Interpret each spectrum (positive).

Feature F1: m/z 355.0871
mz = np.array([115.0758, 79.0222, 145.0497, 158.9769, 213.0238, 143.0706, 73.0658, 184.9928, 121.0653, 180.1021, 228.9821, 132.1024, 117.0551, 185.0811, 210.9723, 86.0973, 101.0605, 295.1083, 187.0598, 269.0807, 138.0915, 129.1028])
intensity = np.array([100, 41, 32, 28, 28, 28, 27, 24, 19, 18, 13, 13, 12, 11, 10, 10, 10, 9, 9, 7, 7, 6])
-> By mass alone: 138.0915 C8H12NO+, 132.1024 C6H14NO2+, 129.1028 C6H13N2O+, 121.0653 C8H9O+, 117.0551 C5H9O3+, 115.0758 C6H11O2+, 101.0605 C5H9O2+, 86.0973 C5H12N+. Eluted at 2.8 min.

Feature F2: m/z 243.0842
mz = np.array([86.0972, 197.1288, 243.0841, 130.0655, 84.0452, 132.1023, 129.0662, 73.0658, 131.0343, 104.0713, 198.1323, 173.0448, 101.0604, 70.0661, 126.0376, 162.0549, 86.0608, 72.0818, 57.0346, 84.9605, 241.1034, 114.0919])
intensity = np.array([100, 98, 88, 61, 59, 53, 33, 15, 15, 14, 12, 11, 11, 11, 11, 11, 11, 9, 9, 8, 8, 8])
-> By mass alone: 104.0713 C4H10NO2+, 101.0604 C5H9O2+, 86.0608 C4H8NO+, 84.0452 C4H6NO+, 73.0658 C4H9O+. Commonly read as 84.0452 (glutamate or glutamine fragment), though other structures fit. Eluted at 2.8 min.

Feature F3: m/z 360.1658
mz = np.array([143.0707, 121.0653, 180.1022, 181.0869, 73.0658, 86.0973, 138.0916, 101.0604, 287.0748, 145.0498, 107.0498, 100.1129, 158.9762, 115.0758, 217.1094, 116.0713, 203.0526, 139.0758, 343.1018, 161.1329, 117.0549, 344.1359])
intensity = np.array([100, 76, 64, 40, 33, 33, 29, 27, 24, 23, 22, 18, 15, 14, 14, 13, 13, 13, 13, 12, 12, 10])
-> Precursor loses C6H12O6 to 180.1022. Tentative composition C16H26NO8+. This scan alone may not settle the call. (p = 0.87). Eluted at 2.9 min.

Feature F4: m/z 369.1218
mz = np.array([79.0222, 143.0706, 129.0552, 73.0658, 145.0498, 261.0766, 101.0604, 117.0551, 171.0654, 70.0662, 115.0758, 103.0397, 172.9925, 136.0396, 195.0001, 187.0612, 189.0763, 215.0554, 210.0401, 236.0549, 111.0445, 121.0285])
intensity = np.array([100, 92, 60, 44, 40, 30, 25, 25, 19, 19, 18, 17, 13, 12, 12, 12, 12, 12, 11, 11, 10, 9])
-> By mass alone: 129.0552 C6H9O3+, 117.0551 C5H9O3+, 115.0758 C6H11O2+, 111.0445 C6H7O2+, 103.0397 C4H7O3+, 101.0604 C5H9O2+. Tentative formulas, best first: C15H21N4O5S+ (79% of fragment height). Eluted at 2.8 min.

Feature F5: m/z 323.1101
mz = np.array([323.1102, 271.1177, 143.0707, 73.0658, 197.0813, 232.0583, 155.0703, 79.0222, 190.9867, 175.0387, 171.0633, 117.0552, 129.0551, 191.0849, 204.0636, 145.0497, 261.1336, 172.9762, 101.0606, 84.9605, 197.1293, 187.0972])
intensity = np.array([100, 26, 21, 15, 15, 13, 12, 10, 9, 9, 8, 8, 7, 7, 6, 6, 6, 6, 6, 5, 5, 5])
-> By mass alone: 129.0551 C6H9O3+, 117.0552 C5H9O3+, 101.0606 C5H9O2+. Eluted at 2.8 min.

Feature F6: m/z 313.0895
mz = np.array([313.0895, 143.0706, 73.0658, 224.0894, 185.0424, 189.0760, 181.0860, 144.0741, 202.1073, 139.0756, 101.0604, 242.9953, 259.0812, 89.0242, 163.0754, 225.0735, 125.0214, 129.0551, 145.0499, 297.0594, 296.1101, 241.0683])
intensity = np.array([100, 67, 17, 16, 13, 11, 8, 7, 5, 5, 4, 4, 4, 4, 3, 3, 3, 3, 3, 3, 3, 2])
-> Likely formula C12H18O8 ([M+Na]+, ion C12H18NaO8+). This ion alone may not settle the call. (p = 0.86). Eluted at 2.8 min.

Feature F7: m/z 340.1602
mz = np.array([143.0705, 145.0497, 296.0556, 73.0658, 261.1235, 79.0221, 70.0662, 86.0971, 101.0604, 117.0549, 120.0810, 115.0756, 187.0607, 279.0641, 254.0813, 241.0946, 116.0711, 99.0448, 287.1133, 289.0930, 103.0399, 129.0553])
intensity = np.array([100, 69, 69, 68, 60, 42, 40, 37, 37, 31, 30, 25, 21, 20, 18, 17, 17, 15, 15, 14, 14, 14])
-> By mass alone: 120.0810 C8H10N+, 117.0549 C5H9O3+, 116.0711 C5H10NO2+, 115.0756 C6H11O2+, 103.0399 C4H7O3+, 101.0604 C5H9O2+, 99.0448 C5H7O2+, 86.0971 C5H12N+. Commonly read as 120.0810 (phenylalanine immonium), 86.0971 (leucine or isoleucine immonium), though other structures fit. Eluted at 2.8 min.

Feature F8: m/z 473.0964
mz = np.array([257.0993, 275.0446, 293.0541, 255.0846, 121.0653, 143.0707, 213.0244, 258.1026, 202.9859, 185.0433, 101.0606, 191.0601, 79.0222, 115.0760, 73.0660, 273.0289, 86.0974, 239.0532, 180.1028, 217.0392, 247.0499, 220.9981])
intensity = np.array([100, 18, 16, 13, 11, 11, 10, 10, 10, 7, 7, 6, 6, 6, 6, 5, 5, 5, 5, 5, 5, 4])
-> By mass alone: 121.0653 C8H9O+, 115.0760 C6H11O2+, 101.0606 C5H9O2+, 86.0974 C5H12N+. Eluted at 2.8 min.

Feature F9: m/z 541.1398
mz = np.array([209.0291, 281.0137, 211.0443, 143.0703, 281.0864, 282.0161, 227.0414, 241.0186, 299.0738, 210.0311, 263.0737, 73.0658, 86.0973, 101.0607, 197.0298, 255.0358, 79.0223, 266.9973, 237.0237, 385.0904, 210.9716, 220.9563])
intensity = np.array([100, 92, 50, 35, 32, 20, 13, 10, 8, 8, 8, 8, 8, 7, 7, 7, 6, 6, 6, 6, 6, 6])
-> By mass alone: 101.0607 C5H9O2+, 86.0973 C5H12N+. Eluted at 2.7 min.

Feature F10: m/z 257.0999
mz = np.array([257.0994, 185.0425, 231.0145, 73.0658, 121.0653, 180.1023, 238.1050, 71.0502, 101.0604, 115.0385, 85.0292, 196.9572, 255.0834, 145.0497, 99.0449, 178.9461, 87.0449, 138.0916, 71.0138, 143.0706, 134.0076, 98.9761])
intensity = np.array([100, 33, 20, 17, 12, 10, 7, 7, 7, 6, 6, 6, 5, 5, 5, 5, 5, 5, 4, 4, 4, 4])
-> Likely formula C10H18O6 ([M+Na]+, ion C10H18NaO6+). This ion alone may not settle the call. (p = 0.72). Eluted at 2.9 min.

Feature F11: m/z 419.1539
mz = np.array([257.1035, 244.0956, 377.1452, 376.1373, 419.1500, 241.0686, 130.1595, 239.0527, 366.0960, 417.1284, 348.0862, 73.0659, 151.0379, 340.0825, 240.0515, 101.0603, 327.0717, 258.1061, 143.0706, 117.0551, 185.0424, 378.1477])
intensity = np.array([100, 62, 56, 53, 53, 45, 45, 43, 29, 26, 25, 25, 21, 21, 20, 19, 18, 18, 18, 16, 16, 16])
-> Precursor loses C2H2O to 377.1452, C6H10O5 to 257.1035. By mass alone: 130.1595 C8H20N+, 117.0551 C5H9O3+, 101.0603 C5H9O2+. Eluted at 2.8 min.

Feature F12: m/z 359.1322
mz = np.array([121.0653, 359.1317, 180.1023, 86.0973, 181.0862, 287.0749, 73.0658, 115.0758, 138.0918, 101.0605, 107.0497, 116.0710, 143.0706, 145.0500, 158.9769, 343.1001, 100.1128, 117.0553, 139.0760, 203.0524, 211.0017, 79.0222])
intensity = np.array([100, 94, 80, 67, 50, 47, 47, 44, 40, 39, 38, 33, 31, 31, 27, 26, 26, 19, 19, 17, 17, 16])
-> By mass alone: 138.0918 C8H12NO+, 121.0653 C8H9O+, 116.0710 C5H10NO2+, 115.0758 C6H11O2+, 107.0497 C7H7O+, 101.0605 C5H9O2+, 100.1128 C6H14N+, 86.0973 C5H12N+. Commonly read as 86.0973 (leucine or isoleucine immonium), though other structures fit. Eluted at 2.9 min.

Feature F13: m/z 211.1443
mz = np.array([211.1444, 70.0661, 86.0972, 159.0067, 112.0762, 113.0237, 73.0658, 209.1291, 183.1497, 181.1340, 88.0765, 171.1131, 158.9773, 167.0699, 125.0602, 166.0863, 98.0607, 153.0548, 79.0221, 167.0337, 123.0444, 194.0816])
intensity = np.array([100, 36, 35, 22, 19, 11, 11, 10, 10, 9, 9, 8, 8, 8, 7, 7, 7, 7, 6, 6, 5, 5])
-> Precursor loses CO to 183.1497, CH2O to 181.1340, C2H7N to 166.0863. Fragment formulas: 183.1497 C10H19N2O+, 181.1340 C10H17N2O+, 112.0762 C6H10NO+, 86.0972 C5H12N+, 73.0658 C4H9O+, 70.0661 C4H8N+. Tentative composition C11H19N2O2+. Class: Carboxylic acids and derivatives. (p = 0.87). Eluted at 2.9 min.
Structure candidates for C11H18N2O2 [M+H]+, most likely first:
  Cyclo(proline-leucine), CC(C)CC1NC(=O)C2CCCN2C1=O 0.10
  other 0.90

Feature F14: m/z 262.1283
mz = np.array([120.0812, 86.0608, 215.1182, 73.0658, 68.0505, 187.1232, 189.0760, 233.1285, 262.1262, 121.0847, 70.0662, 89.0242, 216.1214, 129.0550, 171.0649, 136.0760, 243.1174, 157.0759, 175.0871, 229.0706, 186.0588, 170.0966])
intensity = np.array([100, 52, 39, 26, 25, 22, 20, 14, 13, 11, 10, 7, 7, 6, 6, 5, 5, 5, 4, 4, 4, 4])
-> Tentative composition C11H20NO6+. This ion alone may not settle the call. (p = 0.64). Eluted at 2.8 min.

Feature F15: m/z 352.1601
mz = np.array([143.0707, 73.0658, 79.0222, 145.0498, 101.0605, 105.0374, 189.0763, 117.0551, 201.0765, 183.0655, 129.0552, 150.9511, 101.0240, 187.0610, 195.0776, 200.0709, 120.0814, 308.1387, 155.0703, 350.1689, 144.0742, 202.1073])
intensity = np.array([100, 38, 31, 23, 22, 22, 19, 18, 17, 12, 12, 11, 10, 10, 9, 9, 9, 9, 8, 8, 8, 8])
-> By mass alone: 129.0552 C6H9O3+, 120.0814 C8H10N+, 117.0551 C5H9O3+, 101.0605 C5H9O2+, 101.0240 C4H5O3+. Eluted at 2.7 min.

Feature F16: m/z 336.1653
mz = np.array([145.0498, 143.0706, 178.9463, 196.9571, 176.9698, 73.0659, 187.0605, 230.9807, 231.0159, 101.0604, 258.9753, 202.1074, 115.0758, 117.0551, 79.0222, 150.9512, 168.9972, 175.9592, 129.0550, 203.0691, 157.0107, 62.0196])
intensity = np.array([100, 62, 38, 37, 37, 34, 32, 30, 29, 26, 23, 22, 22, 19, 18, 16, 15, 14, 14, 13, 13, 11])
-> Assigned ions: 187.0605 C8H11O5+, 145.0498 C6H9O4+, 101.0604 C5H9O2+, 73.0659 C4H9O+. Tentative composition C14H26NO8+. (p = 0.65). Eluted at 2.7 min.

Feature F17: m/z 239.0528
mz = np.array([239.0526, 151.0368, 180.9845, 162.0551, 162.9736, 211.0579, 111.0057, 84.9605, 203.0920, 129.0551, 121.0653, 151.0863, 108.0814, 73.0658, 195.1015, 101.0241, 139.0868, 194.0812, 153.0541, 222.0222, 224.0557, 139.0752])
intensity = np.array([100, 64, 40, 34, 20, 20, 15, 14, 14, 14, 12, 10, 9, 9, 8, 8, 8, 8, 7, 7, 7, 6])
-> Precursor loses CO to 211.0579, C3H2O3 to 153.0541. Ion formula C9H12NaO6+; adduct and structure open. This ion alone may not settle the call. Eluted at 2.7 min.

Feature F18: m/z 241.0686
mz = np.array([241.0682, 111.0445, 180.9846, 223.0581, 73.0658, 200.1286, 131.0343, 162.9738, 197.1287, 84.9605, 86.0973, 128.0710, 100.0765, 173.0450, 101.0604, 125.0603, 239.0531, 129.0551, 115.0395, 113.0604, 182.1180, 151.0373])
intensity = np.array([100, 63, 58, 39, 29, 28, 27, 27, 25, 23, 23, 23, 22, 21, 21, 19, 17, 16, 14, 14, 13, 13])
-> Precursor loses H2O to 223.0581. By mass alone: 131.0343 C5H7O4+, 129.0551 C6H9O3+, 125.0603 C7H9O2+, 115.0395 C5H7O3+, 113.0604 C6H9O2+, 111.0445 C6H7O2+, 101.0604 C5H9O2+. Eluted at 2.9 min.

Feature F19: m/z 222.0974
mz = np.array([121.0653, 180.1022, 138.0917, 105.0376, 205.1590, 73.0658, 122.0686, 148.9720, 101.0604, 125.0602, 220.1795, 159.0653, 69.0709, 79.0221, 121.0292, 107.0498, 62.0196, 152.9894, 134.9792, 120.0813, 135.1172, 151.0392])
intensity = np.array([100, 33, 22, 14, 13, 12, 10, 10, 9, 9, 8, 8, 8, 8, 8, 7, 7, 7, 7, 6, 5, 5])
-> Peaks explained: 159.0653 C7H11O4+, 125.0602 C7H9O2+, 101.0604 C5H9O2+, 73.0658 C4H9O+. Tentative composition C8H16NO6+. Eluted at 2.9 min.

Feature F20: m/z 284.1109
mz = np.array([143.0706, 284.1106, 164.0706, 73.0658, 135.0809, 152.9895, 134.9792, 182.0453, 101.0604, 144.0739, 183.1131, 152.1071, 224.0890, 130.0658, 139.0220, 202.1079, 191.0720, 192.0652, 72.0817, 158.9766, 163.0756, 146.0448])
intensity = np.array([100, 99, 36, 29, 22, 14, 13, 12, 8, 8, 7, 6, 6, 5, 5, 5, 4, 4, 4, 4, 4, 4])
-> By mass alone: 130.0658 C9H8N+, 101.0604 C5H9O2+. Eluted at 2.9 min.

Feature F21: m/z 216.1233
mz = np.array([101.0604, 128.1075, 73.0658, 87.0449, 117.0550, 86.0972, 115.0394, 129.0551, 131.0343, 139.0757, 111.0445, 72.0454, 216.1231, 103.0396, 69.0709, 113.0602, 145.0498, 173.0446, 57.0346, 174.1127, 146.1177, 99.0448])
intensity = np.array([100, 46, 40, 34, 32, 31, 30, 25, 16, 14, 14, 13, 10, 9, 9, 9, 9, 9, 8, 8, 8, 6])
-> Tentative composition C10H18NO4+. This ion alone may not settle the call. (p = 0.52). Eluted at 2.9 min.

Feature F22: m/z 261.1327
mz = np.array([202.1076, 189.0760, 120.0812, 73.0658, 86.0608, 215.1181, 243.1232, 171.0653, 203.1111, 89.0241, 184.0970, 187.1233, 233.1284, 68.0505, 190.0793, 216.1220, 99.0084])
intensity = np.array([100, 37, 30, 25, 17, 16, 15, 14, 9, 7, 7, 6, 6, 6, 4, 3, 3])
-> Precursor loses H2O to 243.1232. By mass alone: 120.0812 C8H10N+, 89.0241 C3H5O3+, 86.0608 C4H8NO+. Commonly read as 120.0812 (phenylalanine immonium), though other structures fit. Eluted at 2.9 min.

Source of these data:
Species: Fusarium fujikuroi
MS platform: Q Exactive
Sample metadata: medium: high-nitrogen ICI medium (60 mM NH4NO3); treatment: conditioned medium of R. solanacearum GMI1000 (ralsolamycin producer); material: culture extract
Title: Fusarium
MassIVE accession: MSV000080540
